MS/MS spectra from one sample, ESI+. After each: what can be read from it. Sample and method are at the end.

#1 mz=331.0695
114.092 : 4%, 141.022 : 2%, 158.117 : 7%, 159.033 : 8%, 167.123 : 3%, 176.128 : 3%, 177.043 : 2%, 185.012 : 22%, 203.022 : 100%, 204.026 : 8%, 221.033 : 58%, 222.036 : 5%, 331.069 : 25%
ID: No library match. Tentative formulas, best first: C12H16N2O7P+, score 0.84; C13H16ClN2O6+, score 0.15. If right, neutral C12H15N2O7P, [M+H]+. Mass differences fit C6H10O4 to 185.012. Elutes at 0.9 min.

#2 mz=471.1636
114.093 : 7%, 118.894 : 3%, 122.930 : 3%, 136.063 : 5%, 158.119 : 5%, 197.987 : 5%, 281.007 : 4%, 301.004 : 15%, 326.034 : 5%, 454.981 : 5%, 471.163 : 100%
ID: Ion formula C20H32KO10+; adduct and structure open. Another ion of the same compound would help confirm this. Elutes at 0.9 min.

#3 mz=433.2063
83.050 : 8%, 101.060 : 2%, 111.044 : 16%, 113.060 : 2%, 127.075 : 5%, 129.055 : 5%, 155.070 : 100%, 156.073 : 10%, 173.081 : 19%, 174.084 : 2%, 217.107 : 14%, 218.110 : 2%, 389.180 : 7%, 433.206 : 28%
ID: Tentatively 1,4,7,14,17,20-hexaoxacyclohexacosane-8,13,21,26-tetrone, O=C1CCCCC(=O)OCCOCCOC(=O)CCCCC(=O)OCCOCCO1 (C20H32O10, [M+H]+). Likely class: Carboxylic acids and derivatives. Estimated probability 0.67. Elutes at 0.9 min.
Possible structures for C20H32O10 [M+H]+ (probability): 1,4,7,14,17,20-hexaoxacyclohexacosane-8,13,21,26-tetrone, O=C1CCCCC(=O)OCCOCCOC(=O)CCCCC(=O)OCCOCCO1 (0.67); other (0.33)

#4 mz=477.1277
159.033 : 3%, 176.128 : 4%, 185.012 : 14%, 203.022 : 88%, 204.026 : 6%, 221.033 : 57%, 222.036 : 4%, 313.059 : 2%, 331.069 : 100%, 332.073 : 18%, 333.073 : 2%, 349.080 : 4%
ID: Reads as metal adduct ion. Estimated probability 0.73. Elutes at 0.9 min.

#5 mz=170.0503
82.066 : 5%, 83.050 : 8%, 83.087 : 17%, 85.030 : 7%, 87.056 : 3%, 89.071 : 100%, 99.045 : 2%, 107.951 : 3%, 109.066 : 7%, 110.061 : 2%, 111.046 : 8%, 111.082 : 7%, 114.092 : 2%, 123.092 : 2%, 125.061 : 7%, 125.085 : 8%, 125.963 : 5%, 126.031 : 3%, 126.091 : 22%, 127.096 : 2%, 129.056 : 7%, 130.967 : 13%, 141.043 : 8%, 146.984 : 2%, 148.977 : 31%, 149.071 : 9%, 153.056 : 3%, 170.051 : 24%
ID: Tentative composition C6H10NaO4+. What was isolated is the M+1 isotope of that ion. Elutes at 0.9 min.

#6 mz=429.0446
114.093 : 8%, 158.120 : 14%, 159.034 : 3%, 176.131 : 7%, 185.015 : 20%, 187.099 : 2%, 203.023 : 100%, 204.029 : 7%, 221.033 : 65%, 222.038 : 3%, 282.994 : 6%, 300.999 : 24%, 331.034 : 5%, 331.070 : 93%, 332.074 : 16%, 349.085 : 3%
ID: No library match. No confident formula. Mass differences fit H3PO4 to 331.070. Fragments with one fitting formula: 114.093 C6H12NO+. Elutes at 0.9 min.

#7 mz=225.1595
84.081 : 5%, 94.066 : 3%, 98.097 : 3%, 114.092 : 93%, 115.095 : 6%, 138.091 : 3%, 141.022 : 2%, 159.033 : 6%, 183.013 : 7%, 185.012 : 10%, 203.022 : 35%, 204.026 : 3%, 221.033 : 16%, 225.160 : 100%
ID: C12H21N2O2+; most likely C12H20N2O2 as [M+H]+. No structure assigned. This scan alone may not settle the call. Estimated probability 0.77. Elutes at 0.9 min.

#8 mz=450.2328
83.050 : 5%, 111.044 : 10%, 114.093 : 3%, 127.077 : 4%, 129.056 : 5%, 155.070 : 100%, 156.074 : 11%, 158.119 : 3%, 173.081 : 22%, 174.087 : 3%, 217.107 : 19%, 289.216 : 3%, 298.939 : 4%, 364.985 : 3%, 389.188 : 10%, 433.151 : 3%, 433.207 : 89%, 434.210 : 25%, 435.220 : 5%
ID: Likely 1,4,7,14,17,20-hexaoxacyclohexacosane-8,13,21,26-tetrone, O=C1CCCCC(=O)OCCOCCOC(=O)CCCCC(=O)OCCOCCO1 (C20H32O10, [M+NH4]+). Estimated probability 0.73. Elutes at 0.9 min.
Possible structures for C20H32O10 [M+NH4]+ (probability): 1,4,7,14,17,20-hexaoxacyclohexacosane-8,13,21,26-tetrone, O=C1CCCCC(=O)OCCOCCOC(=O)CCCCC(=O)OCCOCCO1 (0.73); other (0.27)

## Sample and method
Organism or sample type: Homo sapiens
MS platform: Q Exactive
Study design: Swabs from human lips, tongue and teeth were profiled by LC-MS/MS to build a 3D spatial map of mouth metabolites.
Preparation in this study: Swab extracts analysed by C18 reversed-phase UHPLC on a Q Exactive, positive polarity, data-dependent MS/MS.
Material: mouth swab
Method: C18 RP-UHPLC, Q Exactive, positive mode
Dataset: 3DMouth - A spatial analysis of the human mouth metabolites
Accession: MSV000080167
